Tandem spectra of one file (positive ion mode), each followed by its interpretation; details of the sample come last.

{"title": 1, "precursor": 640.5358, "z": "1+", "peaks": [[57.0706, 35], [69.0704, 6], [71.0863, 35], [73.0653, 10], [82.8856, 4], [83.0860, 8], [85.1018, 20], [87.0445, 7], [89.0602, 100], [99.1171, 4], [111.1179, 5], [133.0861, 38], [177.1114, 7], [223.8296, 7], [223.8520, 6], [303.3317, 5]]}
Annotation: Tentatively CCCCCCCCCCCCCCCCCCOCCOCCOCCOCCOCCOCCOCCOCCO or a related isomer (C34H70O9, [M+NH4]+). Likely class: Organooxygen compounds. RT 12.5 min.
Structure candidates for C34H70O9 [M+NH4]+, most likely first: CCCCCCCCCCCCCCCCCCOCCOCCOCCOCCOCCOCCOCCOCCO 62% | other 38%

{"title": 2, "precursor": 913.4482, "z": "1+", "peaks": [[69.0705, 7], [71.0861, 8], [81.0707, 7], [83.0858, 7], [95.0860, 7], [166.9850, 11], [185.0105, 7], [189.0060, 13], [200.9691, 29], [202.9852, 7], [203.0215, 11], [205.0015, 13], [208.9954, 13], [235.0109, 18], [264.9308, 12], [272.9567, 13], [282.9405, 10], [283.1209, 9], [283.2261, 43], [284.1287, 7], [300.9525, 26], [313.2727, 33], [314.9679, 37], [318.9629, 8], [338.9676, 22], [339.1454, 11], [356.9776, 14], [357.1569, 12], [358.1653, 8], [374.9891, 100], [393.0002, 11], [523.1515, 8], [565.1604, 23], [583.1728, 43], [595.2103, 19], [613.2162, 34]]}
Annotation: Low-mass fragments fit 95.0860 C7H11+, 83.0858 C6H11+. No confident formula. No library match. RT 14.6 min.

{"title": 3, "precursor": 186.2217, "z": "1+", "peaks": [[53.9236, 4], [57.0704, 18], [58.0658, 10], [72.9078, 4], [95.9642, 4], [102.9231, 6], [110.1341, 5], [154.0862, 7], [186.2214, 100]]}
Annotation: Ion formula C12H28N+; adduct and structure open. RT 13.5 min.

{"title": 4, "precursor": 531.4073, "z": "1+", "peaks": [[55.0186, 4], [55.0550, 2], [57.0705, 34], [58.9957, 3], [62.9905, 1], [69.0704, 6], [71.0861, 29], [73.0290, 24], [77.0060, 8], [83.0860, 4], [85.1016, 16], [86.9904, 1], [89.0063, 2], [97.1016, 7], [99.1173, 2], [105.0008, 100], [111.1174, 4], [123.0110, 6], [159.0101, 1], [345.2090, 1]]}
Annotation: [M+H]+ of C30H58O5S; probably CCCCCCCCCCCCOC(=O)CCSCCC(=O)OCCCCCCC(O)CCCCC or a near isomer. RT 13.2 min.
Structure candidates for C30H58O5S [M+H]+, most likely first: Didodecyl 3,3'-sulphinylbispropionate, CCCCCCCCCCCCOC(=O)CC[S+]([O-])CCC(=O)OCCCCCCCCCCCC 30% | CCCCCCCCCCCCOC(=O)CCSCCC(=O)OCCCCCCC(O)CCCCC 5% | CCCCCCCCCCCCOC(=O)CCSCC(O)C(=O)OCCCCCCCCCCCC 4% | CC(C)CCCCCCCCCOC(=O)CC[S+]([O-])CCC(=O)OCCCCCCCCCC(C)C (in silico) 3% | CCCCCCCCCCCCOC(=O)CCSCCC(=O)OCCCCCCCCCCCCO (in silico) 3% | other 55%

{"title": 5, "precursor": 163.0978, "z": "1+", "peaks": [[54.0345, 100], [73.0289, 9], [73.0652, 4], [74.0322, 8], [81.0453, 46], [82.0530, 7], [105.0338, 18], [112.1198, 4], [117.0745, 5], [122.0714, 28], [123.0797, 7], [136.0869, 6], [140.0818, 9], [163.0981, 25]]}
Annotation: C8H11N4+; most likely C8H10N4 as [M+H]+. No structure assigned. RT 13.8 min.

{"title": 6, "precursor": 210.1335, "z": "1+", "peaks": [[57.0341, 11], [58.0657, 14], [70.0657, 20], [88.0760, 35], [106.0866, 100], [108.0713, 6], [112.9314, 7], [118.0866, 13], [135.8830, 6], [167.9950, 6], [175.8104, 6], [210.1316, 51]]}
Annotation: Low-mass fragments fit 118.0866 C5H12NO2+, 106.0866 C4H12NO2+, 88.0760 C4H10NO+, 70.0657 C4H8N+, 58.0657 C3H8N+. Possible markers: 70.0657 (proline immonium). Ranked ion formulas (unconfirmed): C8H20NO5+ 0.84. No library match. RT 12.3 min.

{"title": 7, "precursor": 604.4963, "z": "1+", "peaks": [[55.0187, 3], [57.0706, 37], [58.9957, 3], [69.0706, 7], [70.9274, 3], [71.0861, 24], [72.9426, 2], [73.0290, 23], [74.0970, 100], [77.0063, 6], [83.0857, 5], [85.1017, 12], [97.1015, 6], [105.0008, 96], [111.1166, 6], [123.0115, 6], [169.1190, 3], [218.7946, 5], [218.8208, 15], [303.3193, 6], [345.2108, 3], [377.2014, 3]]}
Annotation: Best ion formula, uncertain: C34H70NO5S+. RT 13.2 min.

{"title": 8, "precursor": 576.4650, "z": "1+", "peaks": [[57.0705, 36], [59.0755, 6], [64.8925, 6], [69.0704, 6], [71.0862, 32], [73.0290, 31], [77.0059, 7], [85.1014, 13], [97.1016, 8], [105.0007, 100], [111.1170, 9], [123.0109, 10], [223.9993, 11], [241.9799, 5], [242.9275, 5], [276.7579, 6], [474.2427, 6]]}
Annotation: Fragment formulas: 123.0109 C3H7O3S+, 105.0007 C3H5O2S+, 85.1014 C6H13+, 73.0290 C3H5O2+, 71.0862 C5H11+, 57.0705 C4H9+. C32H66NO5S+; most likely C32H62O5S as [M+NH4]+. No structure assigned. Likely class: Carboxylic acids and derivatives. RT 13.2 min.
Structure candidates for C32H62O5S [M+NH4]+, most likely first: CCCCCCCCCCCCCCOC(=O)CCS(=O)CCC(=O)OCCCCCCCCCCCC (in silico) 20% | other 80%

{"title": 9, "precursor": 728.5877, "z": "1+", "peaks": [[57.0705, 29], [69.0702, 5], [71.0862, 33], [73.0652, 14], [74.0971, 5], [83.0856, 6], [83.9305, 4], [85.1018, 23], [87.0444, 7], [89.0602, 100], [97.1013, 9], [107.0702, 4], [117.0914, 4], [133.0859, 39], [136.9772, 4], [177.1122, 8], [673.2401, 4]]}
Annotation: Tentatively CCCCCCCCCCCCCCCCCCOCCOCCOCCOCCOCCOCCOCCOCCOCCOCCO or a related isomer (C38H78O11, [M+NH4]+). RT 12.4 min.
Structure candidates for C38H78O11 [M+NH4]+, most likely first: CCCCCCCCCCCCCCCCCCOCCOCCOCCOCCOCCOCCOCCOCCOCCOCCO 69% | other 31%

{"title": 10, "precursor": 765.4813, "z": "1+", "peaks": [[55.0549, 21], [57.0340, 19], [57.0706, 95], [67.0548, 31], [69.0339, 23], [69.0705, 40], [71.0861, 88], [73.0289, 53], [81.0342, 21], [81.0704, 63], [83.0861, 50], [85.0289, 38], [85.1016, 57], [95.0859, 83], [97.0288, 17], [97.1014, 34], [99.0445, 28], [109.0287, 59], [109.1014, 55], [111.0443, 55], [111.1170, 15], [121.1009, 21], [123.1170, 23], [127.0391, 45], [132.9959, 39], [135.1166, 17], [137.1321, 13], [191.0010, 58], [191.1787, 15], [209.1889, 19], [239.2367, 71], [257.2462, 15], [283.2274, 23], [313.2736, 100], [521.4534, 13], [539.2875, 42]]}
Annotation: Low-mass fragments fit 109.1014 C8H13+, 109.0287 C6H5O2+, 95.0859 C7H11+, 85.1016 C6H13+, 81.0704 C6H9+. No confident formula. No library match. RT 14.5 min.

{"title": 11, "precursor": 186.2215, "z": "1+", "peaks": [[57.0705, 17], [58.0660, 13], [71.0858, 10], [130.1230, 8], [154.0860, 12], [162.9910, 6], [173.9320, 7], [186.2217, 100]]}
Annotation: Ion formula C12H28N+; adduct and structure open. Likely class: Organonitrogen compounds. A better scan would help confirm this. RT 12.9 min.

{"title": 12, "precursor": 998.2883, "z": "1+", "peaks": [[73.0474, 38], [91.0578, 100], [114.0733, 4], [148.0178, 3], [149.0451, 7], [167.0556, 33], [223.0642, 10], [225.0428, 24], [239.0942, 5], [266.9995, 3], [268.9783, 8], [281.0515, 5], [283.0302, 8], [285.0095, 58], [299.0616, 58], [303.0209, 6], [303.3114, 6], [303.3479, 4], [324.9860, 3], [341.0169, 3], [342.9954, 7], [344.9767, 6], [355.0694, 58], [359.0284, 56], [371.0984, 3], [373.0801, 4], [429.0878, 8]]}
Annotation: Reads as siloxane background ion. RT 13.0 min.

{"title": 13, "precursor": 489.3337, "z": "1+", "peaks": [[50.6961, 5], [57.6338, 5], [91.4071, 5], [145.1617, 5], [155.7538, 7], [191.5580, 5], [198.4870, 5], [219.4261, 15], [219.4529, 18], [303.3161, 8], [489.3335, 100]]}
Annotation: Ion formula C31H46NaO3+; adduct and structure open. Another ion of the same compound would help confirm this. RT 12.7 min.

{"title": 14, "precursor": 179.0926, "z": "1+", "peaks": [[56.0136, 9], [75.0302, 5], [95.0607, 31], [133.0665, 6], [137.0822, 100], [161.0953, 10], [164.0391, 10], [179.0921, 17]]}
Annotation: Neutral losses: C2H2O to 137.0822. C8H11N4O+; most likely C8H10N4O as [M+H]+. No structure assigned. RT 13.5 min.

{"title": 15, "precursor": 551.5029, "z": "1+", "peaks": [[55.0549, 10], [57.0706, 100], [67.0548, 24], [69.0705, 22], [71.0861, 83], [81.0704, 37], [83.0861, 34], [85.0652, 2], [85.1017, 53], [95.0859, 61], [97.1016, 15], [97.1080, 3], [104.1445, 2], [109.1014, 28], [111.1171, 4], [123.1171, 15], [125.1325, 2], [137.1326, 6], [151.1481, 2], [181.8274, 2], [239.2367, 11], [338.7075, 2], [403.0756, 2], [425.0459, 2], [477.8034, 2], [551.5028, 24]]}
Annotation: Main product ions: 95.0859 C7H11+, 71.0861 C5H11+, 57.0706 C4H9+. Best ion formula, uncertain: C35H67O4+. RT 12.5 min.

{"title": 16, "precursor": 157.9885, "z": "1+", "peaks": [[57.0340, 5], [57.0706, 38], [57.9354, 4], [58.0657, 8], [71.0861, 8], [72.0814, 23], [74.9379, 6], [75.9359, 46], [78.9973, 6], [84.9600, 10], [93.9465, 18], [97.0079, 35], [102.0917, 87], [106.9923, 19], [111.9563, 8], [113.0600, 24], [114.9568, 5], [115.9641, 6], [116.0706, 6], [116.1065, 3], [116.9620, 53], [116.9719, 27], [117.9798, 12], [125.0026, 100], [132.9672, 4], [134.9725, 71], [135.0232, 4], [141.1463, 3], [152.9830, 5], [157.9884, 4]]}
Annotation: Reads as calcium adduct ion (CaC5H5NONa+). RT 14.6 min.

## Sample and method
Sample origin: Synechococcus elongatus
Instrument: Q Exactive HF
Preparation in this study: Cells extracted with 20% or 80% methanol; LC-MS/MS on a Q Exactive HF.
This injection: extract: 20% methanol; strain: PCC 7942; genotype: wild type
Project: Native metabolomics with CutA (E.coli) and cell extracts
Keywords: Native metabolomics, CutA
